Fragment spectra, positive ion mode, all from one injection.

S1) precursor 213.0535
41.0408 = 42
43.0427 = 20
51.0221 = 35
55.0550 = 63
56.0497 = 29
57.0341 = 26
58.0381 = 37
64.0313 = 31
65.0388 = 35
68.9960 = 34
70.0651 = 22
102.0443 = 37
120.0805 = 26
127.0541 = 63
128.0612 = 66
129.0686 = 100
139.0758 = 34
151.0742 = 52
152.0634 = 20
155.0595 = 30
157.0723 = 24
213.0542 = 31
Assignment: Precursor loses C3H2O3 to 127.0541. By mass alone: 127.0541 C10H7+, 70.0651 C4H8N+, 65.0388 C5H5+, 56.0497 C3H6N+, 51.0221 C4H3+. No confident formula. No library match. Retention 7.6 min. Collision energy 20.

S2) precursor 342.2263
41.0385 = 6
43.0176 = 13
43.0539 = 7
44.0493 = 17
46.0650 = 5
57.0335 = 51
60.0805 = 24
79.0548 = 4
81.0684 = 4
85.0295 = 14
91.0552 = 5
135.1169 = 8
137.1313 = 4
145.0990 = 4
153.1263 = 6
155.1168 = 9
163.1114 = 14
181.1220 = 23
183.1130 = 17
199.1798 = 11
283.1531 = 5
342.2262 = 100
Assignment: Tentative composition C18H32NO5+. Retention 7.6 min. Collision energy 20.
Peaks:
- 342.2262 C18H32NO5+ precursor
- 283.1531 C15H23O5+ loss of C3H9N
- 181.1220 C11H17O2+
- 163.1114 C11H15O+
- 153.1263 C10H17O+
- 137.1313 C10H17+
- 135.1169 C10H15+
- 79.0548 C6H7+
- 60.0805 C3H10N+
- 57.0335 C3H5O+
- 46.0650 C2H8N+
- 44.0493 C2H6N+
- 43.0539 C3H7+
- 43.0176 C2H3O+
- 41.0385 C3H5+

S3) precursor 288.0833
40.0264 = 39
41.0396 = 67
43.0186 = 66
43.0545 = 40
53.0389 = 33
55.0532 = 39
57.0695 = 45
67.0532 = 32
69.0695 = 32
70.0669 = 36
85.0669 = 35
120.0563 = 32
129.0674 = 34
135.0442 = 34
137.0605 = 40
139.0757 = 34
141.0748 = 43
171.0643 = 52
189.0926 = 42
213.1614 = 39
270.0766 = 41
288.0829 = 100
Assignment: Composition C13H15NNaO5+; not identified further. This ion alone may not settle the call. Retention 7.6 min. Collision energy 20.

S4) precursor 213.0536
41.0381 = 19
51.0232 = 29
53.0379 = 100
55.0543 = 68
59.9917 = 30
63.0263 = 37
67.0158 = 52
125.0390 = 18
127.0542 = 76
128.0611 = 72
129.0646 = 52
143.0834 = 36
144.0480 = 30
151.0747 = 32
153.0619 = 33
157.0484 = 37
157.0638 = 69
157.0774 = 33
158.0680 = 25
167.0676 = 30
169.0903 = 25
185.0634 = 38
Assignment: Tentative composition C13H9O3+. Much of the strong signal is not assigned to this ion. Retention 7.6 min. Collision energy 20.

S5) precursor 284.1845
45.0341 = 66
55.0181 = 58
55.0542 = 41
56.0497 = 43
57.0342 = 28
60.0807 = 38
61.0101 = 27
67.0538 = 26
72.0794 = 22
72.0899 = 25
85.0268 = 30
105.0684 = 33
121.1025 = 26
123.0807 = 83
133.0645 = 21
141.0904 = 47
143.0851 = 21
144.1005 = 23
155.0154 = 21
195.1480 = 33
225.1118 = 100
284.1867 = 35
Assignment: Tentative composition C15H26NO4+. Retention 7.6 min. Collision energy 20.
Peaks:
- 284.1867 C15H26NO4+ precursor
- 225.1118 C12H17O4+ loss of C3H9N
- 144.1005 C7H14NO2+
- 143.0851 C11H11+
- 141.0904 C8H13O2+
- 133.0645 C9H9O+
- 123.0807 C8H11O+
- 67.0538 C5H7+
- 60.0807 C3H10N+
- 57.0342 C3H5O+
- 56.0497 C3H6N+
- 55.0542 C4H7+
- 55.0181 C3H3O+
- 45.0341 C2H5O+

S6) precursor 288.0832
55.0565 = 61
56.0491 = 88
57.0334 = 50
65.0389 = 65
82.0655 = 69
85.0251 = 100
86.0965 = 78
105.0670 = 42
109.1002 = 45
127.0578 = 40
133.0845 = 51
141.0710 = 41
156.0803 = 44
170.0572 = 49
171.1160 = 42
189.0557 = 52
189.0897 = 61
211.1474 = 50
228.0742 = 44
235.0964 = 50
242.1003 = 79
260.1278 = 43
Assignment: Tentatively N-Phenylacetylglutamic acid, O=C(O)CCC(NC(=O)Cc1ccccc1)C(=O)O or a related isomer (C13H15NO5, [M+Na]+). Class: Carboxylic acids and derivatives. This ion alone may not settle the call. Retention 7.6 min. Collision energy 20.
Peaks:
- 235.0964 C13H15O4+ loss of NNaO
- 228.0742 C12H13NaO3+•
- 189.0897 C12H13O2+ loss of CH2NNaO3
- 170.0572 C9H9NNaO+
- 156.0803 C11H10N+
- 109.1002 C8H13+
- 86.0965 C5H12N+
- 85.0251 C2H6NaO2+
- 82.0655 C5H8N+
- 65.0389 C5H5+
- 57.0334 C3H5O+
- 56.0491 C3H6N+

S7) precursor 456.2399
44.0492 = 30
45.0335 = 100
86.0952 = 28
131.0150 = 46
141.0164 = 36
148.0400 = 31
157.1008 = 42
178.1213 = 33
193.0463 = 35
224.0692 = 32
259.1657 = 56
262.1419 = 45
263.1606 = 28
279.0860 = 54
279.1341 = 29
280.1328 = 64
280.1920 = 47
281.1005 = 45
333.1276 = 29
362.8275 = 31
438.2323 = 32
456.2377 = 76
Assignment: By mass alone: 157.1008 C12H13+, 45.0335 C2H5O+, 44.0492 C2H6N+. No confident formula. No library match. Retention 7.6 min. Collision energy 20.

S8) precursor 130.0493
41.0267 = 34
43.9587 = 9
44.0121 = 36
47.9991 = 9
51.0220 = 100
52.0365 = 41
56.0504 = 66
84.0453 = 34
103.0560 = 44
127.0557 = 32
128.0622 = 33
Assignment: Composition C5H8NO3+; not identified further. Retention 7.6 min. Collision energy 20.

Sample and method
Organism: Homo sapiens
Mass spectrometer: Bruker TIMS tof MS
Material: urine
Extract: FASP residue (concentrate)
Sample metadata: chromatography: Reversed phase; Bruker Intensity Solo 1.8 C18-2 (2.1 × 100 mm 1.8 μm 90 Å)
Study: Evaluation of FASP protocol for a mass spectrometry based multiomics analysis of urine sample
